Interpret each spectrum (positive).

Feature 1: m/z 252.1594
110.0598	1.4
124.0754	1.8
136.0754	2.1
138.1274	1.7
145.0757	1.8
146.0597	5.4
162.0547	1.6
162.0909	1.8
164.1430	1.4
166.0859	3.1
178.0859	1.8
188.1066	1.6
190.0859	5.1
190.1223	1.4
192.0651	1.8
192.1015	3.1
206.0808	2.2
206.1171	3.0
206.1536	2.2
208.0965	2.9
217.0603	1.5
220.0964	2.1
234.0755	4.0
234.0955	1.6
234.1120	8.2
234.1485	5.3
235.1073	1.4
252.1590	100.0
Tentative composition C14H22NO3+. It comes off at 101 s.
Fragment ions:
- 110.0598: C6H8NO+
- 124.0754: C7H10NO+
- 136.0754: C8H10NO+
- 138.1274: C9H16N+
- 162.0909: C10H12NO+
- 164.1430: C11H18N+
- 166.0859: C9H12NO2+
- 178.0859: C10H12NO2+
- 188.1066: C12H14NO+
- 190.0859: C11H12NO2+
- 190.1223: C12H16NO+
- 192.1015: C11H14NO2+
- 206.1171: C12H16NO2+
- 206.1536: C13H20NO+
- 208.0965: C11H14NO3+
- 234.1485: C14H20NO2+
- 252.1590: C14H22NO3+ (precursor)

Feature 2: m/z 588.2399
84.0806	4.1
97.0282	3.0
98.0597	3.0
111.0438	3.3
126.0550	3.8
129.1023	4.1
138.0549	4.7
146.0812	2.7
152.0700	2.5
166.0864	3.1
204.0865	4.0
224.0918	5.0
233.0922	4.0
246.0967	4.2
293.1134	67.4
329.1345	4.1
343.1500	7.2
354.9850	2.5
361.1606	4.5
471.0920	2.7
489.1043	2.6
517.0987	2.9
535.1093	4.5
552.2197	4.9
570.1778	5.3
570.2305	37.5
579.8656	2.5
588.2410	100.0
Fragments with one fitting formula: 138.0549 C7H8NO2+, 129.1023 C6H13N2O+, 126.0550 C6H8NO2+, 84.0806 C5H10N+. It comes off at 102 s.

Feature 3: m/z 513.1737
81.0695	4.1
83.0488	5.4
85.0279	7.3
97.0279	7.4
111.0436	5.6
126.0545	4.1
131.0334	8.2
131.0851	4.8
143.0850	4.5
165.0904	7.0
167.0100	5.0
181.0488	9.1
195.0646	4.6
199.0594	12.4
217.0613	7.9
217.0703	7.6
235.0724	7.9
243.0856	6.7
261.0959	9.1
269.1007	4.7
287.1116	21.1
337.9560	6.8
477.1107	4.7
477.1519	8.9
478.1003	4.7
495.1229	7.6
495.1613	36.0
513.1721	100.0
Mass differences fit H2O to 495.1613, 2 H2O to 477.1519. Candidate ion formulas, none certain: C20H34O13P+, score 0.72; C25H30NaO10+, score 0.24. Under C20H34O13P+: main product ions: 495.1613 C20H32O12P+, 477.1519 C20H30O11P+, 287.1116 C13H19O7+, 269.1007 C13H17O6+, 261.0959 C11H17O7+, 243.0856 C11H15O6+, 235.0724 C9H16O5P+, 217.0703 C9H13O6+, 217.0613 C9H14O4P+, 199.0594 C9H11O5+, 195.0646 C10H11O4+, 181.0488 C9H9O4+, 167.0100 C4H8O5P+, 165.0904 C10H13O2+, 143.0850 C11H11+, 131.0851 C10H11+, 131.0334 C5H7O4+, 111.0436 C6H7O2+, 97.0279 C5H5O2+, 85.0279 C4H5O2+, 83.0488 C5H7O+, 81.0695 C6H9+. It comes off at 102 s.

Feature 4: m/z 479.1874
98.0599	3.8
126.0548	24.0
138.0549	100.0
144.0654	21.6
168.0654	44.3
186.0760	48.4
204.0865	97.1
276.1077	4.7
Likely (NAG)(NAM)-None, CC(=O)NC1C(OC2C(CO)OC(O)C(NC(C)=O)C2OC(C)C(=O)O)OC(CO)C(O)C1O or a close isomer (C19H32N2O13, [M+H-H2O]+). Likely class: Organooxygen compounds. It comes off at 104 s.
Chance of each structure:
- 0.48 (NAG)(NAM)-None, CC(=O)NC1C(OC2C(CO)OC(O)C(NC(C)=O)C2OC(C)C(=O)O)OC(CO)C(O)C1O as [M+H-H2O]+
- 0.07 (NAG)(anNAM)-None, CC(=O)NC1C(OC2C3COC(O3)C(NC(C)=O)C2OC(C)C(=O)O)OC(CO)C(O)C1O as [M+H]+
- 0.07 beta-MurNAc-(1->4)-GlcpNAc, CC(=O)NC1C(O)OC(CO)C(OC2OC(CO)C(O)C(OC(C)C(=O)O)C2NC(C)=O)C1O as [M+H-H2O]+
- 0.03 CC(=O)NC1C(OC(=O)C(C)OC2C(O)C(CO)OC(O)C2NC(C)=O)OC(CO)C(O)C1O as [M+H-H2O]+
- 0.35 not listed
Fragment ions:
- 126.0548: C6H8NO2+
- 138.0549: C7H8NO2+
- 144.0654: C6H10NO3+
- 168.0654: C8H10NO3+
- 186.0760: C8H12NO4+
- 204.0865: C8H14NO5+
- 276.1077: C11H18NO7+

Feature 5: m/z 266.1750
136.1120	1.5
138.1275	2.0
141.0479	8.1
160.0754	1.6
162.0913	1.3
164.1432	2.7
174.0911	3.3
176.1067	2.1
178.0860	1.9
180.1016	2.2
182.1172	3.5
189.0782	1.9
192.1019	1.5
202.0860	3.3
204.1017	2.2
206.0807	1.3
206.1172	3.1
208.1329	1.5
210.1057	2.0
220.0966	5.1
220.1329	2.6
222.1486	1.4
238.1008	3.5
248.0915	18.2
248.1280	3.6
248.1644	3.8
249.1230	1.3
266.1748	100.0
Tentative composition C15H24NO3+. This scan alone may not settle the call. It comes off at 105 s.

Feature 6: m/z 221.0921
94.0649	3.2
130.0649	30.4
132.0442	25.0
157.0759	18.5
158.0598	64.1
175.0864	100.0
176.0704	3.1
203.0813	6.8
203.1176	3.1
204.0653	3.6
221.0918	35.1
Tentatively Oxindolylalanine, NC(CC1C(=O)Nc2ccccc21)C(=O)O (C11H12N2O3, [M+H]+). Likely class: Indoles and derivatives. It comes off at 108 s.
Chance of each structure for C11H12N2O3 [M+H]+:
- 0.64 Oxindolylalanine, NC(CC1C(=O)Nc2ccccc21)C(=O)O
- 0.04 O=C(O)C1CC2c3ccccc3NOC2N1
- 0.04 2-(3-amino-2-oxo-3,4-dihydro-1H-quinolin-4-yl)acetic acid, NC1C(=O)Nc2ccccc2C1CC(=O)O
- 0.03 O=C(O)C1CC2(O)c3ccccc3NC2N1
- 0.25 not listed
Fragment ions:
- 130.0649: C9H8N+
- 132.0442: C8H6NO+
- 157.0759: C10H9N2+
- 158.0598: C10H8NO+
- 175.0864: C10H11N2O+
- 203.0813: C11H11N2O2+
- 221.0918: C11H13N2O3+ (precursor)

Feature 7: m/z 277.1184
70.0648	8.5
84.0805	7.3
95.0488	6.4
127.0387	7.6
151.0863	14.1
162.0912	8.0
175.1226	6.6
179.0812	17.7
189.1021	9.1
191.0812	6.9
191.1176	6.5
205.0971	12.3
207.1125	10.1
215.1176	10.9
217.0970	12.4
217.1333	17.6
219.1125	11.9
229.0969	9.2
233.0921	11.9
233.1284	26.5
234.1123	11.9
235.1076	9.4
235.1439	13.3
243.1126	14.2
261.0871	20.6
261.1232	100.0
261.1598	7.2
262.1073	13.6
Tentative composition C14H17N2O4+. It comes off at 111 s.
Fragment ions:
- 70.0648: C4H8N+
- 84.0805: C5H10N+
- 95.0488: C6H7O+
- 127.0387: C6H7O3+
- 151.0863: C8H11N2O+
- 162.0912: C10H12NO+
- 175.1226: C11H15N2+
- 179.0812: C9H11N2O2+
- 189.1021: C11H13N2O+
- 191.0812: C10H11N2O2+
- 191.1176: C11H15N2O+
- 205.0971: C11H13N2O2+
- 207.1125: C11H15N2O2+
- 215.1176: C13H15N2O+
- 217.0970: C12H13N2O2+
- 219.1125: C12H15N2O2+
- 229.0969: C13H13N2O2+
- 233.0921: C12H13N2O3+
- 233.1284: C13H17N2O2+
- 234.1123: C13H16NO3+
- 235.1076: C12H15N2O3+
- 261.0871: C13H13N2O4+

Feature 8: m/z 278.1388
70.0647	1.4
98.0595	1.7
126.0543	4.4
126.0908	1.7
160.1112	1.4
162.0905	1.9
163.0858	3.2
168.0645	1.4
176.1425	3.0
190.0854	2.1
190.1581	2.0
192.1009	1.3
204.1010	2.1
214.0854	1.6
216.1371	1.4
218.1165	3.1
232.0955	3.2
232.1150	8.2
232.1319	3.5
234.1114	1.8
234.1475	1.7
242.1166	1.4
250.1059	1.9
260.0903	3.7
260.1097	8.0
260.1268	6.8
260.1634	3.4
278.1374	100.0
Ion formula C15H20NO4+; adduct and structure open. It comes off at 112 s.
Fragment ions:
- 70.0647: C4H8N+
- 98.0595: C5H8NO+
- 126.0543: C6H8NO2+
- 126.0908: C7H12NO+
- 160.1112: C11H14N+
- 162.0905: C10H12NO+
- 168.0645: C8H10NO3+
- 176.1425: C12H18N+
- 190.0854: C11H12NO2+
- 190.1581: C13H20N+
- 192.1009: C11H14NO2+
- 204.1010: C12H14NO2+
- 214.0854: C13H12NO2+
- 216.1371: C14H18NO+
- 218.1165: C13H16NO2+
- 232.0955: C13H14NO3+
- 232.1319: C14H18NO2+
- 234.1114: C13H16NO3+
- 234.1475: C14H20NO2+
- 242.1166: C15H16NO2+
- 250.1059: C13H16NO4+
- 260.1268: C15H18NO3+
- 278.1374: C15H20NO4+ (precursor)

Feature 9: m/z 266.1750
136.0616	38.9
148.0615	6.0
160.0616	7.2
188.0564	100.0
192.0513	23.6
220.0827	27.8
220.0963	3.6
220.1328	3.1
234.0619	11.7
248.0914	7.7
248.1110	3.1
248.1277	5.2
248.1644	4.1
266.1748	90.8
Ion formula C15H24NO3+; adduct and structure open. This scan alone may not settle the call. It comes off at 113 s.

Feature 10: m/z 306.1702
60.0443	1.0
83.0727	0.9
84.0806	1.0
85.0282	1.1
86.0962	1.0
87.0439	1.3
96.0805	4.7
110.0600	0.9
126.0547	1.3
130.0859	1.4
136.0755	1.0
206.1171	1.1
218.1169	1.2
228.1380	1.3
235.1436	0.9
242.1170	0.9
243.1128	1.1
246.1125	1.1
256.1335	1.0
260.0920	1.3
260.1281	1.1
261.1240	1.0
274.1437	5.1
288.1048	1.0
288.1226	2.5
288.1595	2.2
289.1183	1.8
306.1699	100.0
Tentative composition C17H24NO4+. It comes off at 116 s.
Fragment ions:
- 60.0443: C2H6NO+
- 84.0806: C5H10N+
- 85.0282: C4H5O2+
- 86.0962: C5H12N+
- 87.0439: C4H7O2+
- 96.0805: C6H10N+
- 110.0600: C6H8NO+
- 126.0547: C6H8NO2+
- 130.0859: C6H12NO2+
- 136.0755: C8H10NO+
- 206.1171: C12H16NO2+
- 218.1169: C13H16NO2+
- 228.1380: C15H18NO+
- 242.1170: C15H16NO2+
- 246.1125: C14H16NO3+
- 256.1335: C16H18NO2+
- 260.1281: C15H18NO3+
- 274.1437: C16H20NO3+
- 288.1595: C17H22NO3+
- 306.1699: C17H24NO4+ (precursor)

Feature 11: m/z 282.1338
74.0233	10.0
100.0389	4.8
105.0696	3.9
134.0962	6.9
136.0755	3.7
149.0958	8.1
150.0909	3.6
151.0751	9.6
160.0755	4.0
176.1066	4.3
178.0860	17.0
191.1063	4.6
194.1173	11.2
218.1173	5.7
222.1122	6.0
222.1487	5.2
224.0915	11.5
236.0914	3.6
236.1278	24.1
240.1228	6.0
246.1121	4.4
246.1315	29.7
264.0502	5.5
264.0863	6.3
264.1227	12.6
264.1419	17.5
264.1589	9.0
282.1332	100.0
C14H20NO5+; most likely C14H19NO5 as [M+H]+. No structure assigned. It comes off at 116 s.
Fragment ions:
- 74.0233: C2H4NO2+
- 100.0389: C4H6NO2+
- 105.0696: C8H9+
- 134.0962: C9H12N+
- 136.0755: C8H10NO+
- 149.0958: C10H13O+
- 150.0909: C9H12NO+
- 151.0751: C9H11O2+
- 160.0755: C10H10NO+
- 176.1066: C11H14NO+
- 178.0860: C10H12NO2+
- 191.1063: C12H15O2+
- 194.1173: C11H16NO2+
- 218.1173: C13H16NO2+
- 222.1122: C12H16NO3+
- 224.0915: C11H14NO4+
- 236.0914: C12H14NO4+
- 236.1278: C13H18NO3+
- 240.1228: C12H18NO4+
- 246.1121: C14H16NO3+
- 264.1227: C14H18NO4+
- 282.1332: C14H20NO5+ (precursor)

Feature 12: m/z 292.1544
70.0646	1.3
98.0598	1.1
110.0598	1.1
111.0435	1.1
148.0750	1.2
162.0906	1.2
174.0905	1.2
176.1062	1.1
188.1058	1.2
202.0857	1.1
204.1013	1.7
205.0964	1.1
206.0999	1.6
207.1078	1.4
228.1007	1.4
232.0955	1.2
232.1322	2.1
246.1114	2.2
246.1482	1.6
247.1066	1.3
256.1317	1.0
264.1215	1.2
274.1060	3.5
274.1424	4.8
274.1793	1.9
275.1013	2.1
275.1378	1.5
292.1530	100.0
C16H22NO4+; most likely C16H21NO4 as [M+H]+. No structure assigned. It comes off at 117 s.
Chance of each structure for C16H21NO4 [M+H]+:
- 0.10 4-cyano-4-(3,4-dimethoxyphenyl)-5-methylhexanoic acid, COc1ccc(C(C#N)(CCC(=O)O)C(C)C)cc1OC
- 0.90 not listed
Fragment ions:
- 70.0646: C4H8N+
- 98.0598: C5H8NO+
- 110.0598: C6H8NO+
- 111.0435: C6H7O2+
- 148.0750: C9H10NO+
- 162.0906: C10H12NO+
- 174.0905: C11H12NO+
- 176.1062: C11H14NO+
- 188.1058: C12H14NO+
- 202.0857: C12H12NO2+
- 204.1013: C12H14NO2+
- 228.1007: C14H14NO2+
- 232.0955: C13H14NO3+
- 232.1322: C14H18NO2+
- 246.1114: C14H16NO3+
- 246.1482: C15H20NO2+
- 274.1424: C16H20NO3+
- 292.1530: C16H22NO4+ (precursor)

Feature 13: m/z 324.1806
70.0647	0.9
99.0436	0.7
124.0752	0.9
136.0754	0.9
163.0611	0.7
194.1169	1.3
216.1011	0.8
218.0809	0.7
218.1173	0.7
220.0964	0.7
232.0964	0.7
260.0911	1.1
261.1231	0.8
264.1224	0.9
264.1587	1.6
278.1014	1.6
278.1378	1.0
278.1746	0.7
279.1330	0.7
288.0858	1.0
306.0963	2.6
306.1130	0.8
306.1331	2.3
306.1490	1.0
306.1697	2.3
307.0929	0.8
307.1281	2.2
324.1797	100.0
Tentative composition C17H26NO5+. This scan alone may not settle the call. It comes off at 120 s.

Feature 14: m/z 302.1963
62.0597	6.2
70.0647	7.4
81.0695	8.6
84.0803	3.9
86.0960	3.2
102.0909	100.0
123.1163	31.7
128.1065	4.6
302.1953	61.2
[M+H]+ of C15H27NO5; a weak lead is CC1(C)CC(OC(=O)CCC(=O)O)CC(C)(C)N1CCO or something close to it. It comes off at 121 s.
Chance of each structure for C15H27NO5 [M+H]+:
- 0.38 CC1(C)CC(OC(=O)CCC(=O)O)CC(C)(C)N1CCO
- 0.05 CC1(C)CC(O)CC(C)(C)N1CCOC(=O)CCC(=O)O
- 0.04 CCON1C(C)(C)CC(OC(=O)CCC(=O)O)CC1(C)C
- 0.03 CC(O)N1C(C)(C)CC(OC(=O)CCC(=O)O)CC1(C)C
- 0.50 not listed
Fragment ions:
- 62.0597: C2H8NO+
- 70.0647: C4H8N+
- 81.0695: C6H9+
- 102.0909: C5H12NO+
- 123.1163: C9H15+
- 128.1065: C7H14NO+
- 302.1953: C15H28NO5+ (precursor)

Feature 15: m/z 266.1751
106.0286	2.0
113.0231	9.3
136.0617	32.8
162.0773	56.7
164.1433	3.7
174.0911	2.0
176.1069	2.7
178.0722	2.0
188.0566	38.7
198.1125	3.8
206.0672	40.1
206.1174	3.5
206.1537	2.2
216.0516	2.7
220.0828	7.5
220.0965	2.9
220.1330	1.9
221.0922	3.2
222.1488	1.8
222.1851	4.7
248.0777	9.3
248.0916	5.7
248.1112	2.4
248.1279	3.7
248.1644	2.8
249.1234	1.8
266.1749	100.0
Ion formula C15H24NO3+; adduct and structure open. This scan alone may not settle the call. It comes off at 123 s.

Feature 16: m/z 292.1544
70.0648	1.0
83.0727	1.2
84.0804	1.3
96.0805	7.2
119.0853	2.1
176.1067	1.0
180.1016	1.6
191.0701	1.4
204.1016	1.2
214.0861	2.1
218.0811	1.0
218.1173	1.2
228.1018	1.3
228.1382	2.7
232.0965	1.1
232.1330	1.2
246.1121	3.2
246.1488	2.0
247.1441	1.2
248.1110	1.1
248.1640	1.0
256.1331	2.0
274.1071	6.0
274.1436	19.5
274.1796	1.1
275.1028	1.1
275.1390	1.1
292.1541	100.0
C16H22NO4+; most likely C16H21NO4 as [M+H]+. No structure assigned. It comes off at 125 s.
Fragment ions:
- 70.0648: C4H8N+
- 84.0804: C5H10N+
- 96.0805: C6H10N+
- 119.0853: C9H11+
- 176.1067: C11H14NO+
- 180.1016: C10H14NO2+
- 191.0701: C11H11O3+
- 204.1016: C12H14NO2+
- 214.0861: C13H12NO2+
- 218.0811: C12H12NO3+
- 218.1173: C13H16NO2+
- 228.1018: C14H14NO2+
- 228.1382: C15H18NO+
- 232.0965: C13H14NO3+
- 232.1330: C14H18NO2+
- 246.1121: C14H16NO3+
- 246.1488: C15H20NO2+
- 248.1640: C15H22NO2+
- 256.1331: C16H18NO2+
- 274.1436: C16H20NO3+
- 292.1541: C16H22NO4+ (precursor)

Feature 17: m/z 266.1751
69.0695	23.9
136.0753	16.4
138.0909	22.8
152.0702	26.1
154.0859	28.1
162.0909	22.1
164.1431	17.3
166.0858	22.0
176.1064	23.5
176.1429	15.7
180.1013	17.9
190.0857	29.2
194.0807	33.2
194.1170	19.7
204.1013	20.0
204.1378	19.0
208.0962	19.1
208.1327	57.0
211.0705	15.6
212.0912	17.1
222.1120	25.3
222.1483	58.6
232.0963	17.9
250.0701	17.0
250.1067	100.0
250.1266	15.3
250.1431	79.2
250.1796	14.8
Tentative composition C15H24NO3+. It comes off at 126 s.
Fragment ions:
- 69.0695: C5H9+
- 136.0753: C8H10NO+
- 138.0909: C8H12NO+
- 152.0702: C8H10NO2+
- 154.0859: C8H12NO2+
- 162.0909: C10H12NO+
- 164.1431: C11H18N+
- 166.0858: C9H12NO2+
- 176.1064: C11H14NO+
- 176.1429: C12H18N+
- 180.1013: C10H14NO2+
- 194.0807: C10H12NO3+
- 194.1170: C11H16NO2+
- 204.1013: C12H14NO2+
- 204.1378: C13H18NO+
- 208.0962: C11H14NO3+
- 208.1327: C12H18NO2+
- 222.1120: C12H16NO3+
- 222.1483: C13H20NO2+
- 250.1431: C14H20NO3+

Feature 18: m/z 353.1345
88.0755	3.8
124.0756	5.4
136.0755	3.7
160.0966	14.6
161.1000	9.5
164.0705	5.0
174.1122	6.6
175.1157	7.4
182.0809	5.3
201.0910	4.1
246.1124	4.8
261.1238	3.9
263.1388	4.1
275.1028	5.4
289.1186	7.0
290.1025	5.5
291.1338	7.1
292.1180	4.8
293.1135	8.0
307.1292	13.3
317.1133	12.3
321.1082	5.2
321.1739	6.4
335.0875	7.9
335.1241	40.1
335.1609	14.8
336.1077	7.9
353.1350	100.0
Tentative composition C16H21N2O7+. It comes off at 128 s.
Fragment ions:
- 88.0755: C4H10NO+
- 124.0756: C7H10NO+
- 136.0755: C8H10NO+
- 160.0966: C7H14NO3+
- 164.0705: C9H10NO2+
- 174.1122: C8H16NO3+
- 182.0809: C9H12NO3+
- 201.0910: C13H13O2+
- 246.1124: C14H16NO3+
- 263.1388: C14H19N2O3+
- 275.1028: C14H15N2O4+
- 289.1186: C15H17N2O4+
- 290.1025: C15H16NO5+
- 291.1338: C15H19N2O4+
- 292.1180: C15H18NO5+
- 293.1135: C14H17N2O5+
- 317.1133: C16H17N2O5+
- 321.1082: C15H17N2O6+
- 336.1077: C16H18NO7+
- 353.1350: C16H21N2O7+ (precursor)

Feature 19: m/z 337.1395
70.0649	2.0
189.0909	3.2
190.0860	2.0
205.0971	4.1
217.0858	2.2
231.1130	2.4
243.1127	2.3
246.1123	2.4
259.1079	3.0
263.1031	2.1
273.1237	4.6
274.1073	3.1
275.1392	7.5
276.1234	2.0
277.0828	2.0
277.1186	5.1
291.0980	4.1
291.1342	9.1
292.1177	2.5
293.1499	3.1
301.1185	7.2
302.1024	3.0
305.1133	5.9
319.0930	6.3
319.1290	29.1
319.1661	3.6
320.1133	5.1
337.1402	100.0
Tentative composition C16H21N2O6+. It comes off at 130 s.
Fragment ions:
- 70.0649: C4H8N+
- 189.0909: C12H13O2+
- 190.0860: C11H12NO2+
- 205.0971: C11H13N2O2+
- 217.0858: C13H13O3+
- 231.1130: C13H15N2O2+
- 243.1127: C14H15N2O2+
- 246.1123: C14H16NO3+
- 259.1079: C14H15N2O3+
- 273.1237: C15H17N2O3+
- 274.1073: C15H16NO4+
- 275.1392: C15H19N2O3+
- 276.1234: C15H18NO4+
- 277.1186: C14H17N2O4+
- 291.1342: C15H19N2O4+
- 292.1177: C15H18NO5+
- 293.1499: C15H21N2O4+
- 301.1185: C16H17N2O4+
- 302.1024: C16H16NO5+
- 305.1133: C15H17N2O5+
- 319.1290: C16H19N2O5+
- 337.1402: C16H21N2O6+ (precursor)

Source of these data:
MS platform: Orbitrap Fusion Lumos
Study design: Interlaboratory comparison of LC-MS analysis of marine dissolved organic matter and algal (Synechococcus) extracts. Samples are algal extract (A), marine DOM matrix (M) and mixtures of the two at different ratios, run in replicates alongside blanks and a QC mix.
This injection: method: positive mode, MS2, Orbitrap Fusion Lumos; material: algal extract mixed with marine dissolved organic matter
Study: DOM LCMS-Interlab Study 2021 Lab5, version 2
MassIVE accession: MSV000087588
